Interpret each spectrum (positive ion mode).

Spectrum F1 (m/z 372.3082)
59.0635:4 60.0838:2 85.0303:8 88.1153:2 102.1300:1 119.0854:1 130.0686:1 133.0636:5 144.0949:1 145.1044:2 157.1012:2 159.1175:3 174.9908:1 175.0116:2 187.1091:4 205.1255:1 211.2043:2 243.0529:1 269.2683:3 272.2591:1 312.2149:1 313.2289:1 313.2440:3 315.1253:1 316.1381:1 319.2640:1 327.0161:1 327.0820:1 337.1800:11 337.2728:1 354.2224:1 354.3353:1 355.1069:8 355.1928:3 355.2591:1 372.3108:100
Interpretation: Ion formula probably C21H42NO4+. The call may need more than this one scan. RT 61 s.

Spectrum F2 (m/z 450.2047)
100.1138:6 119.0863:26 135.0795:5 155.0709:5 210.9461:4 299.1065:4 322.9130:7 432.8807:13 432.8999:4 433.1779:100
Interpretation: By mass alone: 155.0709 C8H11O3+, 119.0863 C9H11+. No confident formula. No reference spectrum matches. RT 62 s.

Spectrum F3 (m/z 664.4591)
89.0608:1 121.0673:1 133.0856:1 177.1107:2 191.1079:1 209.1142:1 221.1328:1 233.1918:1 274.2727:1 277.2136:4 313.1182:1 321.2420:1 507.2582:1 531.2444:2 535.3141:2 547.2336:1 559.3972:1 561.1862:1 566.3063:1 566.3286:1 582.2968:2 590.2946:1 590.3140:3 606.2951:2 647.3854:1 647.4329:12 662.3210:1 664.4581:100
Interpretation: Ion formula probably C34H66NO11+. The call may need more than this one scan. Confidence 0.53. RT 67 s.
Fragment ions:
133.0856 C6H13O3+
221.1328 C17H17+
274.2727 C16H36NO2+
321.2420 C20H33O3+
535.3141 C26H47O11+
647.4329 C34H63O11+ loss of NH3
664.4581 C34H66NO11+ precursor
Chance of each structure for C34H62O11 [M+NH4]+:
Oxtoxynol-10, CC(C)(C)CC(C)(C)c1ccc(OCCOCCOCCOCCOCCOCCOCCOCCOCCOCCO)cc1, p=0.13
CCCCCCCCc1ccc(OCCOCCOCCOCCOCCOCCOCCOCCOCCOCCO)cc1, p=0.04
other, p=0.83

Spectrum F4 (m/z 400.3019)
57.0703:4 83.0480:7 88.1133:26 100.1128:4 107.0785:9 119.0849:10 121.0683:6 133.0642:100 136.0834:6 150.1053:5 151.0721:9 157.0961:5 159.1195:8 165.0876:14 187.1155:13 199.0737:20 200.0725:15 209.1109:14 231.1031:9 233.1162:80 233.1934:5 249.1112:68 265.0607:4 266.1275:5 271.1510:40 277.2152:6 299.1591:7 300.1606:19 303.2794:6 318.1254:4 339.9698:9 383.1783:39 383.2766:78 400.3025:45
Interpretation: Ion formula probably C22H42NO5+. This scan alone may not settle the call. RT 71 s.

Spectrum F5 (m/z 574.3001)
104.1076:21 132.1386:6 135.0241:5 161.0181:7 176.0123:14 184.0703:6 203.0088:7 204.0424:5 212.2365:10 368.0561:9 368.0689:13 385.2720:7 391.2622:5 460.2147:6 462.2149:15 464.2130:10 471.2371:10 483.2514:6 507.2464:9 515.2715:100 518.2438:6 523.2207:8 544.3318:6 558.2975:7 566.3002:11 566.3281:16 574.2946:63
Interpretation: By mass alone: 132.1386 C7H18NO+, 104.1076 C5H14NO+. Commonly read as 104.1076 (choline), though other structures fit. No confident formula. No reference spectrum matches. RT 76 s.

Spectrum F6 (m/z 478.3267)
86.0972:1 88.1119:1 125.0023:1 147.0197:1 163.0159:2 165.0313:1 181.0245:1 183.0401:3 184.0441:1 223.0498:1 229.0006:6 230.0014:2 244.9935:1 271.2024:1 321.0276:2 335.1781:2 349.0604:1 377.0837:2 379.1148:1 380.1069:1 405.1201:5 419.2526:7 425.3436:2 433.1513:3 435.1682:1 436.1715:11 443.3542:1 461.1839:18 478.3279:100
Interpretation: Ion formula C24H49NO6P+; adduct and structure open. Another ion of the same compound would help confirm this. RT 96 s.

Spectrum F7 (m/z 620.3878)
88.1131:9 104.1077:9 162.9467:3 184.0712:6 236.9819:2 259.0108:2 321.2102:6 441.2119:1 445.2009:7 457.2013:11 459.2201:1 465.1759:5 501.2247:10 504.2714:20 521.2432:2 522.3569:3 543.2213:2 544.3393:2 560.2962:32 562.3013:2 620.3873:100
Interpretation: Ion formula probably C31H59NO9P+. RT 105 s.

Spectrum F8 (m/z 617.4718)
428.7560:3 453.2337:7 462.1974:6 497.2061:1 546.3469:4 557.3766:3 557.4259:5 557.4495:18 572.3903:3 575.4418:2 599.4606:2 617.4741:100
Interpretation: Ion formula C36H66NaO6+; adduct and structure open. Another ion of the same compound would help confirm this. RT 136 s.

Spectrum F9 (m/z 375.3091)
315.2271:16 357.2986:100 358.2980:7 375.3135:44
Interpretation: Formula candidates: C21H43O5+ (37% of fragment height). If right, neutral C21H42O5, [M+H]+. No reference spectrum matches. RT 149 s.

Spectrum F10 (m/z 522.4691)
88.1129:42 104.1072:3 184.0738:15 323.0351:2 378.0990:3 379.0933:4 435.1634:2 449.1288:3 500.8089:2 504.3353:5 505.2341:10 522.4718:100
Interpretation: By mass alone: 104.1072 C5H14NO+, 88.1129 C5H14N+. No confident formula. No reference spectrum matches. RT 151 s.

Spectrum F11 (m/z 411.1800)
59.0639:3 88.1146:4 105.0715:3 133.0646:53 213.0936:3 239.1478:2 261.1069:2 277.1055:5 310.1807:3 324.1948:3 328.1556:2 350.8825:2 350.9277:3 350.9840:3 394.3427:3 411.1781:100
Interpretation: No confident formula. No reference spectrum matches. RT 165 s.

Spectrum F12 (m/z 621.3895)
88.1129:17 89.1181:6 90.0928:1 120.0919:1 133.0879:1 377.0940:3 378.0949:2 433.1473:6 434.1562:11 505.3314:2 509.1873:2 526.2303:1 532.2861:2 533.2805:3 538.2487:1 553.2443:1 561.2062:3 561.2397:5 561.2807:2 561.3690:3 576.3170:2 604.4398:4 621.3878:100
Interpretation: Losses from the precursor: C2H4O2 to 561.3690. By mass alone: 88.1129 C5H14N+. No confident formula. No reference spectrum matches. RT 169 s.

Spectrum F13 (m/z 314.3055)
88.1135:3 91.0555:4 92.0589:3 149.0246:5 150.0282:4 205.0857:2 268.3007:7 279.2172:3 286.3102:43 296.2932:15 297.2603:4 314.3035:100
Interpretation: Ion C19H40NO2+, likely [M+H]+ of C19H39NO2; structure open. Confidence 0.80. RT 170 s.
Fragment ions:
268.3007 C18H38N+ loss of CH2O2
286.3102 C18H40NO+ loss of CO
296.2932 C19H38NO+ loss of H2O
314.3035 C19H40NO2+ precursor
Chance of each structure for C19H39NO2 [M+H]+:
N-(1-hydroxyoctadecan-2-yl)formamide, CCCCCCCCCCCCCCCCC(CO)NC=O, p=0.16
other, p=0.84

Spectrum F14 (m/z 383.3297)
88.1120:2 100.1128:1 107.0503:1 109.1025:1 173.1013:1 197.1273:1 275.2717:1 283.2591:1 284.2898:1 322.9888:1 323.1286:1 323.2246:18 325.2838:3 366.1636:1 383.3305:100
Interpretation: By mass alone: 100.1128 C6H14N+, 88.1120 C5H14N+. No confident formula. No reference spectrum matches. RT 178 s.

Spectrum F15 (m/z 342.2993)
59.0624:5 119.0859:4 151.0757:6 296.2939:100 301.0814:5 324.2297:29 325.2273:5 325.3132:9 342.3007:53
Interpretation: [M+H]+ of C20H39NO3; a weak lead is CCCCCCCCCCCCCCCN1CC(O)CC1C(=O)O or something close to it. Confidence 0.51. RT 185 s.
Fragment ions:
119.0859 C9H11+
151.0757 C9H11O2+
296.2939 C19H38NO+ loss of CH2O2
342.3007 C20H40NO3+ precursor
Chance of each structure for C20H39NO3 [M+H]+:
CCCCCCCCCCCCCCCN1CC(O)CC1C(=O)O, p=0.51
2-acetamidooctadecanoic acid, CCCCCCCCCCCCCCCCC(NC(C)=O)C(=O)O, p=0.04
other, p=0.45

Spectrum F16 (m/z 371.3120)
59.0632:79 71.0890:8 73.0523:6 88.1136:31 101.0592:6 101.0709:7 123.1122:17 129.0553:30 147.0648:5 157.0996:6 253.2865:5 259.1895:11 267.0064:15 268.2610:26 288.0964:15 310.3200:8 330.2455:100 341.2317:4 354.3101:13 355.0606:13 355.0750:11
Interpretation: By mass alone: 129.0553 C6H9O3+, 101.0709 C4H9N2O+. No confident formula. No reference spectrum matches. RT 188 s.

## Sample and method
Sample origin: Rattus norvegicus
Treatment: untrained control
Material: plasma
Sex: Male
Method: RP LC-QTOF
Strain: low capacity runner (LCR)
Time: 126 week of age
Study: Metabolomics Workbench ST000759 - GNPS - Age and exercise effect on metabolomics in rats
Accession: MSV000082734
